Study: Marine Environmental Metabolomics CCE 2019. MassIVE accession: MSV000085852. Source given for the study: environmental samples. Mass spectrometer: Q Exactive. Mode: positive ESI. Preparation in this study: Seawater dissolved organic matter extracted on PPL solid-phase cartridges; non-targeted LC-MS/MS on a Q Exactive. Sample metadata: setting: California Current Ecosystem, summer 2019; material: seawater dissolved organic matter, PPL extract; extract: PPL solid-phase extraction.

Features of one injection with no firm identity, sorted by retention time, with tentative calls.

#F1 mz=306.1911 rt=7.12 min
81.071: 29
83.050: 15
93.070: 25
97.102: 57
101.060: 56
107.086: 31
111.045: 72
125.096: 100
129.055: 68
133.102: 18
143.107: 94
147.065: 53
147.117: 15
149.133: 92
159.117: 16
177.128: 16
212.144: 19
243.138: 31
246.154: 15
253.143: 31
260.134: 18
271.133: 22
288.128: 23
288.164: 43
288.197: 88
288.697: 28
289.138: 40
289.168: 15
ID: Ion formula probably C14H28NO6+.
Peak formulas, by exact mass: 177.128 C12H17O+ (loss of C2H11NO5); 159.117 C12H15+ (loss of C2H13NO6); 149.133 C11H17+ (loss of C3H11NO6); 147.117 C11H15+ (loss of C3H13NO6); 147.065 C6H11O4+ (loss of C8H17NO2); 143.107 C8H15O2+ (loss of C6H13NO4); 133.102 C10H13+ (loss of C4H15NO6); 129.055 C6H9O3+ (loss of C8H19NO3); 125.096 C8H13O+ (loss of C6H15NO5); 111.045 C6H7O2+ (loss of C8H21NO4); 107.086 C8H11+ (loss of C6H17NO6); 101.060 C5H9O2+; 97.102 C7H13+; 93.070 C7H9+; 83.050 C5H7O+; 81.071 C6H9+
Possible structures for C14H24O6 [M+NH4]+ (probability): Mono(2-ethyl-5-carboxypentyl) adipate, CCC(CCCC(=O)O)COC(=O)CCCCC(=O)O: 9%; 2-hydroxy-2-(4-hydroxyheptyl)-1,3-dioxonane-4,9-dione, CCCC(O)CCCC1(O)OC(=O)CCCCC(=O)O1: 4%; 2-hydroxy-2-(2-hydroxyheptyl)-1,3-dioxonane-4,9-dione, CCCCCC(O)CC1(O)OC(=O)CCCCC(=O)O1: 4%; none of these: 83%

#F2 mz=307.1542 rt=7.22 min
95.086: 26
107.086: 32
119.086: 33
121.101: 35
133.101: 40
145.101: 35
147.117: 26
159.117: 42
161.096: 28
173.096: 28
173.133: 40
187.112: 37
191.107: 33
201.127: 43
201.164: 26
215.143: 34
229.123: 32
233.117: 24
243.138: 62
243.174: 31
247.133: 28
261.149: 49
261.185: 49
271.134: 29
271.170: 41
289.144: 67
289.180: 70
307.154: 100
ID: Ion C17H23O5+, likely [M+H]+ of C17H22O5; structure open.
Peak formulas, by exact mass: 307.154 C17H23O5+ (precursor); 289.144 C17H21O4+ (loss of H2O); 271.134 C17H19O3+ (loss of 2 H2O); 261.149 C16H21O3+ (loss of CH2O2); 247.133 C15H19O3+ (loss of C2H4O2); 243.138 C16H19O2+ (loss of CH2O2 + H2O); 233.117 C14H17O3+ (loss of C3H6O2); 229.123 C15H17O2+ (loss of C2H6O3); 215.143 C15H19O+ (loss of C2H4O4); 201.164 C15H21+ (loss of C2H2O5); 201.127 C14H17O+ (loss of C3H6O4); 191.107 C12H15O2+ (loss of C5H8O3); 187.112 C13H15O+ (loss of C4H8O4); 173.133 C13H17+ (loss of C4H6O5); 173.096 C12H13O+ (loss of C5H10O4); 161.096 C11H13O+ (loss of C6H10O4); 159.117 C12H15+ (loss of C5H8O5); 147.117 C11H15+ (loss of C6H8O5); 133.101 C10H13+ (loss of C7H10O5); 121.101 C9H13+ (loss of C8H10O5); 119.086 C9H11+ (loss of C8H12O5); 107.086 C8H11+; 95.086 C7H11+

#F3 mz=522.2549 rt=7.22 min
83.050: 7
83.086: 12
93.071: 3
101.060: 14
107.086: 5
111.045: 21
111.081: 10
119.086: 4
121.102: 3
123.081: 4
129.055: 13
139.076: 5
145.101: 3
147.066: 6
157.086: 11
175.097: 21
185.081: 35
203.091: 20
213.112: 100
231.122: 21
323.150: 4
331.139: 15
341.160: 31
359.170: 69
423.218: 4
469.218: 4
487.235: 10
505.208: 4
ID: Ion formula probably C23H40NO12+.
Peak formulas, by exact mass: 359.170 C17H27O8+ (loss of C6H13NO4); 341.160 C17H25O7+ (loss of C6H15NO5); 331.139 C15H23O8+ (loss of C8H17NO4); 231.122 C11H19O5+; 213.112 C11H17O4+; 203.091 C9H15O5+; 185.081 C9H13O4+; 175.097 C8H15O4+; 157.086 C8H13O3+; 147.066 C6H11O4+; 139.076 C8H11O2+; 129.055 C6H9O3+; 123.081 C8H11O+; 111.081 C7H11O+; 111.045 C6H7O2+; 107.086 C8H11+; 101.060 C5H9O2+; 83.086 C6H11+; 83.050 C5H7O+
